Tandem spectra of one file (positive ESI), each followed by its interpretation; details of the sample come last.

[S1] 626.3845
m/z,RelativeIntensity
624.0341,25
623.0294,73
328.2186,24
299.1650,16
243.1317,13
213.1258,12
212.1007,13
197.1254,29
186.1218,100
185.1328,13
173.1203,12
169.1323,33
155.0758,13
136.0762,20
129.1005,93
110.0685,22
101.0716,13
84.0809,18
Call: Best ion formula, uncertain: C29H52N7O8+. A better scan would help confirm this. tR 199 s.
Assigned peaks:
328.2186 = C11H30N5O6+
213.1258 = C15H17O+
197.1254 = C8H15N5O+•
185.1328 = C14H17+
173.1203 = C12H15N+•
169.1323 = C9H17N2O+
136.0762 = C8H10NO+
101.0716 = C4H9N2O+
84.0809 = C5H10N+

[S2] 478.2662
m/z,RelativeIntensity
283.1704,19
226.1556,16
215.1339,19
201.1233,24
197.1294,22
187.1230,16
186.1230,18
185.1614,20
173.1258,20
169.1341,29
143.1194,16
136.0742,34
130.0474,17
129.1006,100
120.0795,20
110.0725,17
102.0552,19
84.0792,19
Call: Small ions: 169.1341 C9H17N2O+, 102.0552 C4H8NO2+. No confident formula. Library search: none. tR 203 s.

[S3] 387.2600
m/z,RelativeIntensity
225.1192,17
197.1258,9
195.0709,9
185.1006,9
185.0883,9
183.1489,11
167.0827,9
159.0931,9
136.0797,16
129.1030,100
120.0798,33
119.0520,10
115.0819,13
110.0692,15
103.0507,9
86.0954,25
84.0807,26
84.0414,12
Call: Best ion formula, uncertain: C18H35N4O5+. tR 203 s.
Assigned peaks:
225.1192 = C6H17N4O5+
195.0709 = C4H11N4O5+
183.1489 = C10H19N2O+
129.1030 = C6H13N2O+
120.0798 = C8H10N+
103.0507 = C3H7N2O2+
86.0954 = C5H12N+
84.0807 = C5H10N+
Candidates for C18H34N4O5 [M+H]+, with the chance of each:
Circinamide, CC(C)CC(NC(=O)C1OC1C(=O)O)C(=O)N(CCCCN)CCCCN (0.06)
CCC(C)C(NC(=O)C1OC1C(=O)O)C(=O)N(CCCCN)CCCCN (0.05)
not listed (0.89)

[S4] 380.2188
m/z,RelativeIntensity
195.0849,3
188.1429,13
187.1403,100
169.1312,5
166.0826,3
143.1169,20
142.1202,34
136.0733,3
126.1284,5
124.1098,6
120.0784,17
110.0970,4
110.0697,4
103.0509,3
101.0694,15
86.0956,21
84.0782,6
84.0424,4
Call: Best ion formula, uncertain: C19H30N3O5+. A better scan would help confirm this. Much of the strong signal is not assigned to this ion. tR 209 s.

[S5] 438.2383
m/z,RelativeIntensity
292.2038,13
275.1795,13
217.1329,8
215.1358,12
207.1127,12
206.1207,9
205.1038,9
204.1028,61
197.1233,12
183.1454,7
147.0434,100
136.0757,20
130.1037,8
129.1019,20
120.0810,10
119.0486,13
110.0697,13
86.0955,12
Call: [M+H]+ of C25H31N3O4, probably Dicoumaroyl Spermidine, O=C(C=Cc1ccc(O)cc1)NCCCCNCCCNC(=O)C=Cc1ccc(O)cc1. tR 218 s.
Assigned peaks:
292.2038 = C21H26N+
275.1795 = C21H23+
217.1329 = C13H17N2O+
207.1127 = C11H15N2O2+
204.1028 = C12H14NO2+ (piece *CCCNC(=O)C=Cc1ccc(O)cc1)
147.0434 = C9H7O2+ coumaroyl acylium
136.0757 = C8H10NO+
129.1019 = C6H13N2O+
120.0810 = C8H10N+
119.0486 = C8H7O+ (piece *C=Cc1ccc(O)cc1)
110.0697 = C5H8N3+
86.0955 = C5H12N+
Candidates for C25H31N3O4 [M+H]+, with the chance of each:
Dicoumaroyl Spermidine, O=C(C=Cc1ccc(O)cc1)NCCCCNCCCNC(=O)C=Cc1ccc(O)cc1 (0.78)
not listed (0.22)

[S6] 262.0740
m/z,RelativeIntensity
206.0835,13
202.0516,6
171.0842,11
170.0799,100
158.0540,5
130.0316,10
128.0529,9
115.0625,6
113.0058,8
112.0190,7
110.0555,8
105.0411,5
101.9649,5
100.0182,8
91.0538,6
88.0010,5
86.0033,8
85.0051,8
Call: Small ions: 91.0538 C7H7+. Candidate ion formulas, none certain: C10H16NO5S+, score 0.44. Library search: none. tR 228 s.

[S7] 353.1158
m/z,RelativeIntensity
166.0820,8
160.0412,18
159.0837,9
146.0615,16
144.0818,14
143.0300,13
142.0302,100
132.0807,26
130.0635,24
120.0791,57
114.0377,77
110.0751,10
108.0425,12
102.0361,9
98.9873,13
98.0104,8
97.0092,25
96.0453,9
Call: Best ion formula, uncertain: C16H21N2O5S+. A better scan would help confirm this. tR 230 s.

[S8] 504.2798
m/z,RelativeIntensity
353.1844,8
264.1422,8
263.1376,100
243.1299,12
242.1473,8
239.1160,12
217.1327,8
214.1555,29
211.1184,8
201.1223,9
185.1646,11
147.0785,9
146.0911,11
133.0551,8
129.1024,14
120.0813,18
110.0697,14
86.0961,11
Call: Best ion formula, uncertain: C25H38N5O6+. tR 230 s.
Assigned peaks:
353.1844 = C21H25N2O3+
263.1376 = C14H19N2O3+
243.1299 = C6H19N4O6+
242.1473 = C11H20N3O3+
239.1160 = C15H15N2O+
217.1327 = C13H17N2O+
201.1223 = C9H17N2O3+
185.1646 = C10H21N2O+
146.0911 = C5H12N3O2+
129.1024 = C6H13N2O+
120.0813 = C8H10N+
110.0697 = C5H8N3+
86.0961 = C5H12N+

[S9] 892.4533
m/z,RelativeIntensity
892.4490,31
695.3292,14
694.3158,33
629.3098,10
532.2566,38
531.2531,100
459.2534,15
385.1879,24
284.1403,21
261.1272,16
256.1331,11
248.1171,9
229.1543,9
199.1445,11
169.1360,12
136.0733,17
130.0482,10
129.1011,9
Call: C44H62N9O11+; most likely C44H61N9O11 as [M+H]+. No structure assigned. tR 232 s.
Assigned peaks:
892.4490 = precursor
256.1331 = C16H18NO2+
248.1171 = C16H14N3+
229.1543 = C11H21N2O3+
199.1445 = C10H19N2O2+
129.1011 = C6H13N2O+
Candidates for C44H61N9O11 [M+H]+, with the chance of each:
CC(C)C(N)C(=O)NC(C(=O)NC(Cc1ccc(O)cc1)C(=O)N1CCCC1C(=O)NC(Cc1c[nH]c2ccccc12)C(=O)NC(C(=O)NC(CCC(N)=O)C(=O)O)C(C)O)C(C)C (0.44)
CC(C)C(N)C(=O)NC(C(=O)NC(Cc1ccc(O)cc1)C(=O)N1CCCC1C(=O)NC(Cc1c[nH]c2ccccc12)C(=O)NC(C(=O)NC(CCC(=O)O)C(N)=O)C(C)O)C(C)C (in silico) (0.05)
not listed (0.51)

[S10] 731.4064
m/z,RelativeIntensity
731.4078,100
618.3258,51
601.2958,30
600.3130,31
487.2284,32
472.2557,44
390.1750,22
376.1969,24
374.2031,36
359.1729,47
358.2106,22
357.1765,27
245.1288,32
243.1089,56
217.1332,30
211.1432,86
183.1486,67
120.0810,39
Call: [M+H]+ of C35H54N8O9; a weak lead is CC(C)CC(N)C(=O)N1CCCC1C(=O)NC(Cc1ccccc1)C(=O)NC(CC(N)=O)C(=O)NC(CCC(N)=O)C(=O)NC(CC(C)C)C(=O)O or something close to it. tR 236 s.
Assigned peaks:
731.4078 = precursor
374.2031 = C15H28N5O6+
358.2106 = C20H28N3O3+
245.1288 = C14H17N2O2+
217.1332 = C13H17N2O+
211.1432 = C11H19N2O2+
183.1486 = C10H19N2O+
120.0810 = C8H10N+
Candidates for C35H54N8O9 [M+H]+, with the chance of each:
CC(C)CC(N)C(=O)N1CCCC1C(=O)NC(Cc1ccccc1)C(=O)NC(CC(N)=O)C(=O)NC(CCC(N)=O)C(=O)NC(CC(C)C)C(=O)O (0.26)
not listed (0.74)

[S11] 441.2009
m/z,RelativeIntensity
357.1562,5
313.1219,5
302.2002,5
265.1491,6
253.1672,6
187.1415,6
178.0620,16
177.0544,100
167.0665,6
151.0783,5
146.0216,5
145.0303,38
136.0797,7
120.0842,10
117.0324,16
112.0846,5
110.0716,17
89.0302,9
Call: [M+H]+ of C24H28N2O6; probably Diferuloyl putrescine, COc1cc(C=CC(=O)NCCCCNC(=O)C=Cc2ccc(O)c(OC)c2)ccc1O or a near isomer. tR 246 s.
Assigned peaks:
313.1219 = C22H17O2+
178.0620 = C10H10O3+•
177.0544 = C10H9O3+
167.0665 = C4H11N2O5+
117.0324 = C8H5O+
Candidates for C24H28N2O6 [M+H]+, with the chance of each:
Diferuloyl putrescine, COc1cc(C=CC(=O)NCCCCNC(=O)C=Cc2ccc(O)c(OC)c2)ccc1O (0.47)
COc1cc(C=CC(=O)N(CCCCN)C(=O)C=Cc2ccc(O)c(OC)c2)ccc1O (0.04)
COc1ccc(C=CC(=O)NCCCCNC(=O)C=Cc2ccc(OC)c(O)c2)cc1O (0.03)
not listed (0.46)

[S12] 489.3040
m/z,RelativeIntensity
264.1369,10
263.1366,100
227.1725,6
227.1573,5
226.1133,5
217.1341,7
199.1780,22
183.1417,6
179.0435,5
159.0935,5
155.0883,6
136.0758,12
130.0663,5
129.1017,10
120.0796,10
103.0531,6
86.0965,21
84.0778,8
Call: C26H41N4O5+; most likely C26H40N4O5 as [M+H]+. No structure assigned. Class: Polypeptides. A better scan would help confirm this. tR 249 s.
Assigned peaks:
264.1369 = C18H18NO+
263.1366 = C14H19N2O3+
217.1341 = C13H17N2O+
179.0435 = C8H7N2O3+
136.0758 = C8H10NO+
129.1017 = C6H13N2O+
120.0796 = C8H10N+
103.0531 = C8H7+
86.0965 = C5H12N+
Candidates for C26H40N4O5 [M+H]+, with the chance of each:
CCC(C)C(NC(=O)C(N)CC(C)C)C(=O)N1CCCC1C(=O)NC(Cc1ccccc1)C(=O)O (in silico) (0.05)
CCC(C)C(N)C(=O)NC(C(=O)N1CCCC1C(=O)NC(Cc1ccccc1)C(=O)O)C(C)CC (in silico) (0.03)
CC(C)CC(N)C(=O)NC(CC(C)C)C(=O)N1CCCC1C(=O)NC(Cc1ccccc1)C(=O)O (in silico) (0.03)
CCC(C)C(N)C(=O)NC(CC(C)C)C(=O)N1CCCC1C(=O)NC(Cc1ccccc1)C(=O)O (in silico) (0.03)
not listed (0.86)

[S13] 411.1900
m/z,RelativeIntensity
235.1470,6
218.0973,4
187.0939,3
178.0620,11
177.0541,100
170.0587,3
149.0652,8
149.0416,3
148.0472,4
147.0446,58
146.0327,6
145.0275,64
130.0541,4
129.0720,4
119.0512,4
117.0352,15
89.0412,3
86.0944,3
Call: [M+H]+ of C23H26N2O5, probably COc1cc(C=CC(=O)NCCCCNC(=O)C=Cc2ccc(O)cc2)ccc1O. tR 252 s.
Assigned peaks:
235.1470 = C18H19+
218.0973 = C16H12N+
178.0620 = C10H10O3+•
177.0541 = C10H9O3+ feruloyl acylium
147.0446 = C9H7O2+ coumaroyl acylium
145.0275 = C9H5O2+
Candidates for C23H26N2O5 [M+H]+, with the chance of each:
COc1cc(C=CC(=O)NCCCCNC(=O)C=Cc2ccc(O)cc2)ccc1O (0.77)
not listed (0.23)

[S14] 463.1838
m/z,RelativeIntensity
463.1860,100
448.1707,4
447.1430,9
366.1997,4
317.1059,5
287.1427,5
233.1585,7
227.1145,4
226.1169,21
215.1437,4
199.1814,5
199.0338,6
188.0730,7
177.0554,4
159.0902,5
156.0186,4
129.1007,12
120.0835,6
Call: [M+Na]+ of C24H28N2O6, probably Diferuloyl putrescine, COc1cc(C=CC(=O)NCCCCNC(=O)C=Cc2ccc(O)c(OC)c2)ccc1O. Class: Cinnamic acids and derivatives. Another ion of the same compound would help confirm this. tR 254 s.
Assigned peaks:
463.1860 = precursor
287.1427 = C21H19O+
227.1145 = C12H16N2NaO+
215.1437 = C15H19O+
199.0338 = C7H7N2O5+
177.0554 = C10H9O3+ feruloyl acylium
159.0902 = C10H11N2+
156.0186 = C8H5NaO2+•
129.1007 = C6H13N2O+

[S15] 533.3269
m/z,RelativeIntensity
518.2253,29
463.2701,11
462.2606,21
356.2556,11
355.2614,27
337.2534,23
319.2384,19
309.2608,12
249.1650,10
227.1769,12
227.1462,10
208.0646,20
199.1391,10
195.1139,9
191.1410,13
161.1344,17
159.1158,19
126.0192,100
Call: C26H49N2O7S+; most likely C26H45NO7S as [M+NH4]+. No structure assigned. tR 259 s.
Assigned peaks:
463.2701 = C23H43O7S+ loss of C3H6N2
356.2556 = C23H34NO2+
355.2614 = C24H35O2+
309.2608 = C20H37S+
249.1650 = C16H25S+
227.1769 = C17H23+
227.1462 = C13H23OS+
208.0646 = C7H14NO4S+
191.1410 = C13H19O+
161.1344 = C9H21S+
159.1158 = C12H15+
126.0192 = C5H4NO3+
Candidates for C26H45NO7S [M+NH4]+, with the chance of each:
taurohyocholic acid, CC(CCC(=O)NCCS(=O)(=O)O)C1CCC2C3C(O)C(O)C4CC(O)CCC4(C)C3CCC12C (0.08)
CC(CCC(=O)NCCS(=O)(=O)O)C1CCC2C3(O)CCC4CC(O)CCC4(C)C3CC(O)C12C (0.04)
not listed (0.88)

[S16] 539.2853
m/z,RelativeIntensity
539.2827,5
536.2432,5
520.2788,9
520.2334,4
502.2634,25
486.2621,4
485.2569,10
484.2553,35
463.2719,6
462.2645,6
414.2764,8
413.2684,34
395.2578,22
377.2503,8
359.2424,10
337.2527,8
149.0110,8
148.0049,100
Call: [M+Na]+ of C26H45NO7S; probably Taurocholic acid, CC(CCC(=O)NCCS(=O)(=O)O)C1CCC2C3C(O)CC4CC(O)CCC4(C)C3CC(O)C12C or a near isomer. The selected precursor is its M+1 isotope peak. tR 277 s.

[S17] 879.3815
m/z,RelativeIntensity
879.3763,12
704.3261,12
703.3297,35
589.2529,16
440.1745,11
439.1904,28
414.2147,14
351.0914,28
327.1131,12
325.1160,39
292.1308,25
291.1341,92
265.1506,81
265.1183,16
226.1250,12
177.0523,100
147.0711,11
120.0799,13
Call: C48H55N4O12+; most likely C48H54N4O12 as [M+H]+. No structure assigned. A better scan would help confirm this. tR 297 s.
Assigned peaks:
879.3763 = precursor
704.3261 = C42H46N3O7+
414.2147 = C26H28N3O2+
325.1160 = C18H17N2O4+
291.1341 = C15H19N2O4+
265.1506 = C9H21N4O5+
265.1183 = C13H17N2O4+
177.0523 = C8H7N3O2+•
120.0799 = C8H10N+

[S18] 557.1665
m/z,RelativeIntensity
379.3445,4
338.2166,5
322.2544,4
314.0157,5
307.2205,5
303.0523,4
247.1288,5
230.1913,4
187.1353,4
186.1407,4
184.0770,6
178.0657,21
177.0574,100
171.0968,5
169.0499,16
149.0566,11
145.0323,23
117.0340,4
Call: Best ion formula, uncertain: C28H29O12+. A better scan would help confirm this. Much of the strong signal is not assigned to this ion. tR 318 s.

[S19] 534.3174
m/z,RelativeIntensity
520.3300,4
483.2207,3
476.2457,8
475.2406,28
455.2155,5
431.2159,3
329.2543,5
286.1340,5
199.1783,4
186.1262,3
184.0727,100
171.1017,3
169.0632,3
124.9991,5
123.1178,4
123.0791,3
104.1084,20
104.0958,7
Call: Best ion formula, uncertain: C26H49NO8P+. Class: Glycerophospholipids. tR 331 s.
Assigned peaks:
475.2406 = C23H40O8P+ loss of C3H9N
184.0727 = C5H15NO4P+
124.9991 = C2H6O4P+

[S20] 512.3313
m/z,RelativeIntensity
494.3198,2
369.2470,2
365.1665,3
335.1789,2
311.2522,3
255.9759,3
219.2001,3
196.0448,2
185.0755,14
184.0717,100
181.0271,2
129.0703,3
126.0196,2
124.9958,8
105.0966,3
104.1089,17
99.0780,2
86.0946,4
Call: Tentatively the lipid LPC 16:0;O (C24H50NO8P, [M+H]+). A better scan would help confirm this. tR 332 s.
Assigned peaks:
184.0717 = C5H15NO4P+

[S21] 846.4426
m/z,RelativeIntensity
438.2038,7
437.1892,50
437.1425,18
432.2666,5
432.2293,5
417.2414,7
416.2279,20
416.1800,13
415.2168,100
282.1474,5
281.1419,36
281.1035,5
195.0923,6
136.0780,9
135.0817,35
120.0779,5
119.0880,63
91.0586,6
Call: Best ion formula, uncertain: C48H64NO12+. Another ion of the same compound would help confirm this. tR 361 s.
Assigned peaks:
438.2038 = C29H28NO3+
437.1892 = C33H25O+
437.1425 = C21H25O10+
432.2666 = C32H34N+
432.2293 = C31H30NO+
417.2414 = C28H33O3+
416.2279 = C20H34NO8+
416.1800 = C23H28O7+•
415.2168 = C17H35O11+
281.1419 = C18H19NO2+•

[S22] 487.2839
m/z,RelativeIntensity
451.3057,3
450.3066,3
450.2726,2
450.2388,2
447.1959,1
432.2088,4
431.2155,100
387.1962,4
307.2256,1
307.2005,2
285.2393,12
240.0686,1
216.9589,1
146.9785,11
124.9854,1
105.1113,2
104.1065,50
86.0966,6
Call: Small ions: 104.1065 C5H14NO+, 86.0966 C5H12N+. No confident formula. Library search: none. tR 364 s.

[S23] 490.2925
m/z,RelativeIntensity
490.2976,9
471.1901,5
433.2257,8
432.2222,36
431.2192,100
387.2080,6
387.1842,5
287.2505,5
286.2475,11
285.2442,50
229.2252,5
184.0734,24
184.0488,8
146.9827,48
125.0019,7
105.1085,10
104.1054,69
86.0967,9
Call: Tentatively the lipid LPC 14:0 (C22H46NO7P, [M+Na]+). tR 365 s.
Assigned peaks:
285.2442 = C20H31N+•
146.9827 = C4H4O4P+
104.1054 = C5H14NO+
86.0967 = C5H12N+

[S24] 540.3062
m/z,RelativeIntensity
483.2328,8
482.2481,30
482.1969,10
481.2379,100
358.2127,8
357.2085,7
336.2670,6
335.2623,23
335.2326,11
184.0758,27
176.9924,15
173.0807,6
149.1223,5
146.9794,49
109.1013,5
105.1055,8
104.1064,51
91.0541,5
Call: Best ion formula, uncertain: C26H48NNaO7P+. tR 368 s.

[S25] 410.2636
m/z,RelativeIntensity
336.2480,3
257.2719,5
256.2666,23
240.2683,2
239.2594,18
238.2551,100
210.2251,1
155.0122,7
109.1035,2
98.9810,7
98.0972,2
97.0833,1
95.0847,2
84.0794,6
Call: Composition C19H41NO6P+; not identified further. A better scan would help confirm this. tR 370 s.

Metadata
Source: Mus musculus
MS platform: maXis
Preparation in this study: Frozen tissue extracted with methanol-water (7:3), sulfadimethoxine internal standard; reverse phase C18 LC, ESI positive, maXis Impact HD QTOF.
Sample metadata: background: antibiotic treated (ampicillin, vancomycin, neomycin, metronidazole); extract: methanol-water (7:3); health: healthy; material: stomach; treatment: vehicle gavage; method: C18 reverse phase, ESI positive, maXis Impact HD
Dataset: Antibiotic Mice All Tissue
Repository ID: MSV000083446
